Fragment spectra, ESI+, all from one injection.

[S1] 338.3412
57.0706:9 <C4H9+>|69.0705:11 <C5H9+>|83.0861:15 <C6H11+>|95.0860:10 <C7H11+>|97.1016:15 <C7H13+>|215.8354:9|256.2633:28 <C16H34NO+ loss of C6H10>|303.3043:11 <C22H39+ loss of H2O + NH3>|321.3150:18 <C22H41O+ loss of NH3>|338.3414:100 <precursor>
ID: Likely the lipid FA 22:1 amide (C22H43NO, [M+H]+). (p = 0.88). Eluted at 760 s.

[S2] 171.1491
72.0450:25 <C3H6NO+ loss of C6H13N>|83.0861:5 <C6H11+ loss of C3H8N2O>|89.0715:45 <C3H9N2O+ loss of C6H10>|100.1125:5 <C6H14N+ loss of C3H5NO>|171.1491:100 <precursor>
ID: C9H19N2O+; most likely C9H18N2O as [M+H]+. No structure assigned. (p = 0.90). Eluted at 766 s.
Ranked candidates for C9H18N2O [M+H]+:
- 0.28 3-Cyclohexyl-1,1-dimethylurea, CN(C)C(=O)NC1CCCCC1
- 0.72 not listed

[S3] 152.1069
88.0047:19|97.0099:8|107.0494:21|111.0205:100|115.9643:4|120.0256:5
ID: Tentative composition C9H14NO+. Some main peaks are unassigned, so the spectrum may be mixed. Eluted at 762 s.

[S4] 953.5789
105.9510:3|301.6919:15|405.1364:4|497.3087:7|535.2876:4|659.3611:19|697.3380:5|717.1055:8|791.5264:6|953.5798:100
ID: Precursor loses C6H10O5 to 791.5264. Eluted at 763 s.

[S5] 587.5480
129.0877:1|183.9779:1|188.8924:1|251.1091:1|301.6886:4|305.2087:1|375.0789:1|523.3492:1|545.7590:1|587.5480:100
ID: Ion formula C36H72N2NaO2+; adduct and structure open. This ion alone may not settle the call. Eluted at 768 s.

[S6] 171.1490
72.0450:24 <C3H6NO+ loss of C6H13N>|83.0861:5 <C6H11+ loss of C3H8N2O>|89.0714:46 <C3H9N2O+ loss of C6H10>|100.1125:5 <C6H14N+ loss of C3H5NO>|171.1491:100 <precursor>
ID: C9H19N2O+; most likely C9H18N2O as [M+H]+. No structure assigned. (p = 0.90). Eluted at 760 s.
Ranked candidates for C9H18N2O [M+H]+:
- 0.28 3-Cyclohexyl-1,1-dimethylurea, CN(C)C(=O)NC1CCCCC1
- 0.72 not listed

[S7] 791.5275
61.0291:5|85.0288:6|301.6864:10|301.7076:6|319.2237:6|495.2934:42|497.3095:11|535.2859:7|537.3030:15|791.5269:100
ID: Low-mass fragments fit 85.0288 C4H5O2+. Eluted at 769 s.

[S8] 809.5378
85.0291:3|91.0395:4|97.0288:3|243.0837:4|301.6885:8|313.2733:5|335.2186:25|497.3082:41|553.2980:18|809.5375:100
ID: Low-mass fragments fit 97.0288 C5H5O2+, 91.0395 C3H7O3+. Eluted at 764 s.

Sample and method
Species named by the depositors: Synechococcus and Environmental
Mass spectrometer: Q-Exactive HF
Preparation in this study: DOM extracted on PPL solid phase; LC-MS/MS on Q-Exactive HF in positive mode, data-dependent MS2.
Method: Q-Exactive HF, positive mode, MS2
Study: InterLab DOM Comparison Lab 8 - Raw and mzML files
Tags: InterLab DOM Samples
